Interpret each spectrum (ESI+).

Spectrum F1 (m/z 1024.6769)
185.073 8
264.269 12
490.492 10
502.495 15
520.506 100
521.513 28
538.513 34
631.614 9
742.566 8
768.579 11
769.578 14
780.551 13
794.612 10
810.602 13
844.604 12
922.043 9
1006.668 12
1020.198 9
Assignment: Ion C52H98NO18+, likely [M+H]+ of C52H97NO18; structure open. Much of the strong signal is not assigned to this ion. Retention time: 8.7 min.

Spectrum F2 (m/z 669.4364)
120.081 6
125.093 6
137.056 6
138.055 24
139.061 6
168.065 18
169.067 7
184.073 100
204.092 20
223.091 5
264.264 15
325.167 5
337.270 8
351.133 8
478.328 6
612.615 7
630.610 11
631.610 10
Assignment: Small ions: 168.065 C8H10NO3+, 139.061 C5H7N4O+, 138.055 C7H8NO2+, 120.081 C8H10N+. No confident formula. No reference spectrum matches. Retention time: 9.2 min.

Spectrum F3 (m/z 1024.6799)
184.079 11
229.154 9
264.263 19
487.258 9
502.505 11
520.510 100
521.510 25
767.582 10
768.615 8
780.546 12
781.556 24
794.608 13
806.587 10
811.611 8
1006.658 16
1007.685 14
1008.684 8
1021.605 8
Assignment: Best ion formula, uncertain: C52H98NO18+. The call may need more than this one scan. Much of the strong signal is not assigned to this ion. Retention time: 9.3 min.

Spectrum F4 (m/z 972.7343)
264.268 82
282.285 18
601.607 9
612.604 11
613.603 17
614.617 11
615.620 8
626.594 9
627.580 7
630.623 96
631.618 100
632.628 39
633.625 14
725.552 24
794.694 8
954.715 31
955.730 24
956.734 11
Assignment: The ion is C54H102NO13+. This scan alone may not settle the call. Retention time: 10.0 min.

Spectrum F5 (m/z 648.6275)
187.115 5
252.265 9
253.267 5
264.268 100 C18H34N+
265.273 26
282.288 14
630.612 13
Assignment: Ion C42H82NO3+, likely [M+H]+ of C42H81NO3; structure open. This scan alone may not settle the call. Retention time: 10.0 min.

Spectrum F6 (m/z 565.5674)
85.108 7
104.108 6 C5H14NO+
123.038 6
181.085 8
184.070 6
206.115 7
211.099 6
282.278 100 C18H36NO+
283.283 18
299.302 13
309.322 12
310.310 88 C20H40NO+
311.311 26
327.341 12
408.202 6
478.095 6
544.062 6
565.570 6 precursor
Assignment: [M+H]+ of C36H72N2O2; a weak lead is N-[2-(hexadecanoylamino)ethyl]octadecanamide, CCCCCCCCCCCCCCCCCC(=O)NCCNC(=O)CCCCCCCCCCCCCCC or something close to it. This scan alone may not settle the call. Retention time: 10.4 min.
Chance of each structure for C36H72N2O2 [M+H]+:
  N-[2-(hexadecanoylamino)ethyl]octadecanamide, CCCCCCCCCCCCCCCCCC(=O)NCCNC(=O)CCCCCCCCCCCCCCC, p=68%
  other, p=32%

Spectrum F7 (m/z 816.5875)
184.073 100
185.077 8
757.516 13 C43H75NaO7P+ loss of C3H9N
758.513 5
759.527 6 C43H77NaO7P+ loss of C3H7N
816.589 13 precursor
Assignment: Best ion formula, uncertain: C46H84NNaO7P+. Retention time: 10.6 min.

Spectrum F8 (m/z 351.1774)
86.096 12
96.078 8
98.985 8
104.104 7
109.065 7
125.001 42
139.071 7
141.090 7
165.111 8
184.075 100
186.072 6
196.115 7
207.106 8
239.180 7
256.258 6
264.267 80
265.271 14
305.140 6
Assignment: Small ions: 109.065 C7H9O+, 86.096 C5H12N+. No confident formula. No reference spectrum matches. Retention time: 10.7 min.

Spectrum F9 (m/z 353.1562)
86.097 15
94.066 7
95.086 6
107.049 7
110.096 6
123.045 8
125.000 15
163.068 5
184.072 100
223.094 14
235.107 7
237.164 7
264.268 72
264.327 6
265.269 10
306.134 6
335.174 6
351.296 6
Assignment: Small ions: 110.096 C7H12N+, 107.049 C7H7O+, 95.086 C7H11+, 94.066 C6H8N+, 86.097 C5H12N+. No confident formula. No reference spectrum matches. Retention time: 10.8 min.

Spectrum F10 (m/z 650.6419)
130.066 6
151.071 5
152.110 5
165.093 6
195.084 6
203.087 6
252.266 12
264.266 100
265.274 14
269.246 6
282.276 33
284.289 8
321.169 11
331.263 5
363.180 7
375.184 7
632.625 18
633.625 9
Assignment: The ion is C42H84NO3+. Retention time: 10.8 min.

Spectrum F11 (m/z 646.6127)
97.101 10 C7H13+
99.081 6
131.088 7
137.136 7
151.073 8
252.264 8
253.106 7
262.254 35
264.267 100 C18H34N+
265.265 12
282.277 28
283.287 10
335.184 9
343.189 7
343.312 7
449.211 7
585.514 8
644.576 9
Assignment: Ion C42H80NO3+, likely [M+H]+ of C42H79NO3; structure open. Class: Sphingolipids. Retention time: 11.5 min.

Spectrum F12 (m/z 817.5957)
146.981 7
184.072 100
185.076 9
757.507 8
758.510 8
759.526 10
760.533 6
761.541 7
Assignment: Best ion formula, uncertain: C48H83NO7P+. The selected precursor is its M+1 isotope peak. Retention time: 11.7 min.

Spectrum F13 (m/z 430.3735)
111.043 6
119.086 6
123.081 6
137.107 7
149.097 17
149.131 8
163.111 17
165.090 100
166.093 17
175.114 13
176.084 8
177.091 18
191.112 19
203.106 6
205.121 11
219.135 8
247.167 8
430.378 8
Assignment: Best ion formula, uncertain: C29H49O2+. The selected precursor is its M+1 isotope peak. Retention time: 11.8 min.

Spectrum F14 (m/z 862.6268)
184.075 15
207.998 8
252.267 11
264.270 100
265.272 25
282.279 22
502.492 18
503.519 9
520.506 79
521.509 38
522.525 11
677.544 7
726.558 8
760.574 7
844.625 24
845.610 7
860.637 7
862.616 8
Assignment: Best ion formula, uncertain: C46H88NO13+. This scan alone may not settle the call. Retention time: 12.0 min.

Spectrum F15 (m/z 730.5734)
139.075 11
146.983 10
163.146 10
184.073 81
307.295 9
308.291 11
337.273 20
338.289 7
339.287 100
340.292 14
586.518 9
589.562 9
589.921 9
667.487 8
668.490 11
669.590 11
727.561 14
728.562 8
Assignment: The ion is C41H81NO7P+. Retention time: 12.2 min.

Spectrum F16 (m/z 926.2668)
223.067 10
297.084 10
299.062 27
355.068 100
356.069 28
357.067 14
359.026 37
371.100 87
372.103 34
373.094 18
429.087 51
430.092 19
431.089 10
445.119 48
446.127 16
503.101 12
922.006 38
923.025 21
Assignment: Reads as siloxane background ion. Retention time: 12.5 min.

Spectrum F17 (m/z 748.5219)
97.100 6 C7H13+
131.087 6
164.008 12
184.073 100
185.086 9
361.272 45 C23H37O3+
364.258 6
390.269 12
604.543 6 C42H70NO+ loss of CH5O6P
605.544 46
606.547 14
703.467 12 C41H68O7P+ loss of C2H7N
704.461 7
705.477 8
706.483 6
746.502 18
746.598 6
748.524 6 precursor
Assignment: Best ion formula, uncertain: C43H75NO7P+. This scan alone may not settle the call. Retention time: 12.6 min.

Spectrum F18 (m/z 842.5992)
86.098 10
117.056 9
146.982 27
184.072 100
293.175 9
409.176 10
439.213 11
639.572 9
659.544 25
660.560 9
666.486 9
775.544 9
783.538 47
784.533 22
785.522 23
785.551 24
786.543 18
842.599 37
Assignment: Best ion formula, uncertain: C48H86NNaO7P+. Another ion of the same compound would help confirm this. Retention time: 12.6 min.

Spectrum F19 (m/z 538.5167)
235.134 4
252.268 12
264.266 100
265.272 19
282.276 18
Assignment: Best ion formula, uncertain: C34H68NO3+. Another ion of the same compound would help confirm this. Retention time: 12.7 min.

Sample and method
Source: Homo sapiens
Acquired on: maXis
Preparation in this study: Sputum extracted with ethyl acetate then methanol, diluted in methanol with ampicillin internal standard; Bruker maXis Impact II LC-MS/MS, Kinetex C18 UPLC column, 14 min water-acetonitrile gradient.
Sample metadata: clinical group: cystic fibrosis; material: sputum; method: Bruker maXis Impact II, C18 reversed-phase LC-MS/MS; extract: ethyl acetate and methanol
Dataset: Longitudinal CF Sputum Samples
